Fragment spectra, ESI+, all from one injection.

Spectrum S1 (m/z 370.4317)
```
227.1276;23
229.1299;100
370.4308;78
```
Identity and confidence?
Ion formula probably C25H54N+. What was isolated is the M+2 isotope of that ion. CE 30.

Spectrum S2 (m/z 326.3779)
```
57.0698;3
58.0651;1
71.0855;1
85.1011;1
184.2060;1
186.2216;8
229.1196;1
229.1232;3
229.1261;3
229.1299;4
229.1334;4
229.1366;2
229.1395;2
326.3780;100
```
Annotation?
Tentatively Didecyl-dimethylammonium, CCCCCCCCCC[N+](C)(C)CCCCCCCCCC or a related isomer (C22H48N, [M]+). CE 30.

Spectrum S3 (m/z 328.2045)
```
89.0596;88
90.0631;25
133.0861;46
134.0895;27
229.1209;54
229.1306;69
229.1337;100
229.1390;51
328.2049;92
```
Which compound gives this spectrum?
Ion formula probably C14H31O8+. What was isolated is the M+1 isotope of that ion. CE 30.

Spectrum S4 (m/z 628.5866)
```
70.0652;2 <C4H8N+>
89.0596;9
105.0699;6 <C8H9+>
132.1021;3 <C6H14NO2+>
133.0859;6
136.0392;3
229.1341;14
300.2897;7 <C18H38NO2+>
311.2954;2
328.3202;6 <C20H42NO2+>
415.2535;4
566.5502;9 <C36H72NO3+ (loss of C2H6O2)>
611.3572;5
628.5872;100 <C38H78NO5+ (precursor)>
```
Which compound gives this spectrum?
Ion formula probably C38H78NO5+. This ion alone may not settle the call. (p = 0.72). CE 30.

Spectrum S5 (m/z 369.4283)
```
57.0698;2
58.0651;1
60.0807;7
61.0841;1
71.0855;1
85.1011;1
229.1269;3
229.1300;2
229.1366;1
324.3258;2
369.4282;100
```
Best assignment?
Ion C25H54N+, likely [M]+ of C25H54N; structure open. What was isolated is the M+1 isotope of that ion. (p = 0.77). CE 30.

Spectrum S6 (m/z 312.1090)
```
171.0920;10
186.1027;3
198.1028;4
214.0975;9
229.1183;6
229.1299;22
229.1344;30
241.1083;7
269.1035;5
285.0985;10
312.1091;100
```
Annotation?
Precursor loses HCN to 285.0985, HNCO to 269.1035. Fragments with one fitting formula: 171.0920 C11H11N2+. Formula: undetermined. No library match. CE 30.

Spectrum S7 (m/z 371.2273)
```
59.0491;6 <C3H7O+>
89.0596;100 <C4H9O2+>
130.0863;4
133.0859;60 <C6H13O3+>
177.1121;25 <C8H17O4+ (loss of C8H18O5)>
229.1195;4
229.1224;9
229.1266;15
229.1299;18
229.1337;19
229.1379;10
229.1400;5
327.2012;6 <C14H31O8+ (loss of C2H4O)>
371.2272;69 <C16H35O9+ (precursor)>
```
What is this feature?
[M+H]+ of C16H34O9, probably Octaethylene glycol, OCCOCCOCCOCCOCCOCCOCCOCCO. Class: Organooxygen compounds. (p = 0.88). CE 30.
Chance of each structure for C16H34O9 [M+H]+: Octaethylene glycol, OCCOCCOCCOCCOCCOCCOCCOCCO (0.88); none of these (0.12)

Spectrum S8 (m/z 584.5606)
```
64.9518;5
70.0651;3
89.0596;3
133.0858;2
229.1199;3
229.1300;4
229.1345;4
229.1406;3
283.2631;13 <C18H35O2+>
300.2896;10 <C18H38NO2+>
311.2944;14 <C20H39O2+>
328.3209;10 <C20H42NO2+>
522.5250;2 <C34H68NO2+ (loss of C2H6O2)>
584.5605;100 <C36H74NO4+ (precursor)>
```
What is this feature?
Ion formula probably C36H74NO4+. (p = 0.70). CE 30.

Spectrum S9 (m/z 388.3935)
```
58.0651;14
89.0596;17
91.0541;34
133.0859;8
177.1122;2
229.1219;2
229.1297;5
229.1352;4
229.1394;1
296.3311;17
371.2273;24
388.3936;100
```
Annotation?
Fragments with one fitting formula: 133.0859 C6H13O3+, 91.0541 C7H7+, 89.0596 C4H9O2+, 58.0651 C3H8N+. Possible markers: 133.0859 (polyethylene glycol unit), 91.0541 (benzyl or tropylium), 89.0596 (polyethylene glycol unit). Formula: undetermined. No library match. CE 30.

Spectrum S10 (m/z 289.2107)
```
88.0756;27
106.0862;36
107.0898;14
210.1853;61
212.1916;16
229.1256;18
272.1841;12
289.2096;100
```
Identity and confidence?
Ion formula probably C15H31N2OS+. What was isolated is the M+2 isotope of that ion. CE 30.

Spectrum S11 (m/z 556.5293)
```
70.0651;3
71.0854;3 <C5H11+>
89.0596;5
133.0859;3
229.1207;3
229.1256;3
229.1327;5
229.1368;5
256.2635;4 <C16H34NO+>
283.2631;31 <C18H35O2+>
300.2896;23 <C18H38NO2+>
311.2944;12 <C20H39O2+>
371.2273;4
556.5292;100 <C34H70NO4+ (precursor)>
```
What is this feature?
Ion formula probably C34H70NO4+. This scan alone may not settle the call. (p = 0.87). CE 30.

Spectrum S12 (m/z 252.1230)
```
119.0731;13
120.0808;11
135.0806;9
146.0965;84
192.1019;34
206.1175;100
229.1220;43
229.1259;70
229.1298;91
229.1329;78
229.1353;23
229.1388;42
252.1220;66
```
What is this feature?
Ion C13H18NO4+, likely [M+H]+ of C13H17NO4; structure open. Some main peaks are unassigned, so the spectrum may be mixed. CE 30.

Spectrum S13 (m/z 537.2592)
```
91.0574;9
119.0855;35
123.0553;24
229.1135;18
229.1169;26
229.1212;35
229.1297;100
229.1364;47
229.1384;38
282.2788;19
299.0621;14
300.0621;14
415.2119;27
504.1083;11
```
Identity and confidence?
Fragments with one fitting formula: 123.0553 C6H7N2O+, 119.0855 C9H11+. Formula: undetermined. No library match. CE 30.

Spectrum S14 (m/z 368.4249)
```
57.0698;2 <C4H9+>
60.0807;8 <C3H10N+>
71.0855;1 <C5H11+>
229.1258;3
229.1301;2
229.1340;1
229.1416;1
368.4250;100 <C25H54N+ (precursor)>
```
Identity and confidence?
Ion C25H54N+, likely [M]+ of C25H54N; structure open. (p = 0.79). CE 30.
Chance of each structure for C25H54N [M]+: docosyl(trimethyl)azanium, CCCCCCCCCCCCCCCCCCCCCC[N+](C)(C)C (0.51); none of these (0.49)

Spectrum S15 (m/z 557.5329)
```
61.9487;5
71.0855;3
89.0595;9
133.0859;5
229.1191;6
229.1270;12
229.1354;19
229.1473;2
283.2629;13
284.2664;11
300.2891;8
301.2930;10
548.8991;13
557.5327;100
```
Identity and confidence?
Fragments with one fitting formula: 133.0859 C6H13O3+, 89.0595 C4H9O2+, 71.0855 C5H11+. Possible markers: 133.0859 (polyethylene glycol unit), 89.0595 (polyethylene glycol unit). Formula: undetermined. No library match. CE 30.

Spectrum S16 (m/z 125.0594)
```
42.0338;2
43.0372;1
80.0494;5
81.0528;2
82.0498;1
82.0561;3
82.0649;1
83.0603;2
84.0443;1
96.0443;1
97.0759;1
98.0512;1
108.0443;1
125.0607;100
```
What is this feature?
Fragments with one fitting formula: 96.0443 C5H6NO+, 84.0443 C4H6NO+, 83.0603 C4H7N2+, 80.0494 C5H6N+. Formula: undetermined. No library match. CE 30.

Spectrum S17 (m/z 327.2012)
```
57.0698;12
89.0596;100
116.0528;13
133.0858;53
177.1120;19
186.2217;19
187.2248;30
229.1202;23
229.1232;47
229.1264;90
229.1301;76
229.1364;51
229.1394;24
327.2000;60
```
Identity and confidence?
[M+H]+ of C14H30O8, probably heptaethylene glycol, OCCOCCOCCOCCOCCOCCOCCO. CE 30.

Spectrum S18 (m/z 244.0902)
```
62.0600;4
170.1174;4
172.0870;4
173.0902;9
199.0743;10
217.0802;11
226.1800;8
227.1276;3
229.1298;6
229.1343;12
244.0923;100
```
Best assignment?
Ion formula probably C12H11N4O2+. What was isolated is the M+1 isotope of that ion. CE 30.

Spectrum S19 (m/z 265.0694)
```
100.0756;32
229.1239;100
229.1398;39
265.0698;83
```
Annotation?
Composition C12H10N4NaO2+; not identified further. This ion alone may not settle the call. CE 30.

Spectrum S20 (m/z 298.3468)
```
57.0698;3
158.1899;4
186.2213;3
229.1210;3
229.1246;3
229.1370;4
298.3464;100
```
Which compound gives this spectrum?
Composition C20H44N+; not identified further. CE 30.

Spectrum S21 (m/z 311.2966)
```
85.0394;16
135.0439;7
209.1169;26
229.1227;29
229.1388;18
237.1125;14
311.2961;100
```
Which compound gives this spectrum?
Ion formula probably C19H37N2O+. What was isolated is the M+2 isotope of that ion. CE 30.

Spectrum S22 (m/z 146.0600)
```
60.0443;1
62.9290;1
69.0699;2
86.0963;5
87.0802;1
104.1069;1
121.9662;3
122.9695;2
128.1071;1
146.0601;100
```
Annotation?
Ion formula probably C9H8NO+. CE 30.

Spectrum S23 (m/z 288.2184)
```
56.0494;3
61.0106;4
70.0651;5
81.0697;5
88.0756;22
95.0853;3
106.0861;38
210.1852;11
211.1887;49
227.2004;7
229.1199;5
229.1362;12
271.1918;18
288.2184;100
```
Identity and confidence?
Composition C15H31N2OS+; not identified further. What was isolated is the M+1 isotope of that ion. CE 30.

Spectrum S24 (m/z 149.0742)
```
59.0491;23 <C3H7O+ (loss of C2H6N2S)>
65.0386;37 <C5H5+ (loss of H8N2OS)>
67.0291;41 <C3H3N2+ (loss of C2H10OS)>
72.0444;19 <C3H6NO+ (loss of C2H7NS)>
78.0371;37 <C2H8NS+ (loss of C3H5NO)>
93.0334;16
102.0371;31 <C4H8NS+ (loss of CH5NO)>
104.0529;39 <C4H10NS+ (loss of CH3NO)>
111.0440;15
121.0284;100
121.0397;31
131.0638;19 <C5H11N2S+ (loss of H2O)>
132.0478;22 <C5H10NOS+ (loss of NH3)>
149.0742;94 <C5H13N2OS+ (precursor)>
```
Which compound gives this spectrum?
Ion formula probably C5H13N2OS+. (p = 0.59). CE 30.

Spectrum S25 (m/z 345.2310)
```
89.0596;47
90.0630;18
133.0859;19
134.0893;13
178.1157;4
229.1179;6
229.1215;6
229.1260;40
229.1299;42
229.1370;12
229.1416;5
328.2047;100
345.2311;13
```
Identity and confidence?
Composition C14H34NO8+; not identified further. What was isolated is the M+1 isotope of that ion. CE 30.

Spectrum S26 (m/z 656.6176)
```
72.9582;4
89.0595;14
105.0698;5 <C8H9+>
132.1020;4 <C6H14NO2+>
133.0859;5
229.1267;23
328.3212;5 <C20H42NO2+>
356.3519;9 <C22H46NO2+>
594.5798;9 <C38H76NO3+ (loss of C2H6O2)>
639.5014;8
656.6182;100 <C40H82NO5+ (precursor)>
```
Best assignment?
Ion formula probably C40H82NO5+. (p = 0.51). CE 30.

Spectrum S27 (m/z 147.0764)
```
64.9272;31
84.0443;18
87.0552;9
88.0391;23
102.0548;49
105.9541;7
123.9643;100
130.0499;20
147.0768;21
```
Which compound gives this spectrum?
Tentatively Asparagine methyl ester, COC(=O)C(N)CC(N)=O (C5H10N2O3, [M+H]+). CE 30.

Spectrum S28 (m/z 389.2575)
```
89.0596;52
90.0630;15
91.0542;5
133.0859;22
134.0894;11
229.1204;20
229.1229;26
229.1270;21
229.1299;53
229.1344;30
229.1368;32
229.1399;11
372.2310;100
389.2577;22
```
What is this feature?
Composition C16H38NO9+; not identified further. What was isolated is the M+1 isotope of that ion. CE 30.

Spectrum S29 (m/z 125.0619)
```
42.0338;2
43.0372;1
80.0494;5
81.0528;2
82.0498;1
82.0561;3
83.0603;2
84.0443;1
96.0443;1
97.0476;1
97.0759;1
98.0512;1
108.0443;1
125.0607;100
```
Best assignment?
Precursor loses HCN to 98.0512, HNCO to 82.0561. Formula: undetermined. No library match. CE 30.
